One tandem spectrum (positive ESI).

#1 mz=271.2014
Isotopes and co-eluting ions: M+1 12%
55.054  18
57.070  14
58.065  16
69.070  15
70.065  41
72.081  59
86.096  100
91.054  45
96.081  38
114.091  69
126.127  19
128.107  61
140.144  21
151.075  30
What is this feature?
Likely formula C14H26N2O3 ([M+H]+, ion C14H27N2O3+). Likely class: Carboxylic acids and derivatives. A better scan would help confirm this. Confidence 0.79. Observed at 95 s. CE 50.
Annotated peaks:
55.054 = C4H7+
57.070 = C4H9+
58.065 = C3H8N+
69.070 = C5H9+
70.065 = C4H8N+
72.081 = C4H10N+
86.096 = C5H12N+
91.054 = C7H7+
96.081 = C6H10N+
114.091 = C6H12NO+
126.127 = C8H16N+
128.107 = C7H14NO+
140.144 = C9H18N+

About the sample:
Source: Escherichia coli
Mass spectrometer: Thermo Orbitrap Exploris 240
Dose: 4x MIC
Strain: clinical isolate
Material: culture supernatant
Time: 2 h
Data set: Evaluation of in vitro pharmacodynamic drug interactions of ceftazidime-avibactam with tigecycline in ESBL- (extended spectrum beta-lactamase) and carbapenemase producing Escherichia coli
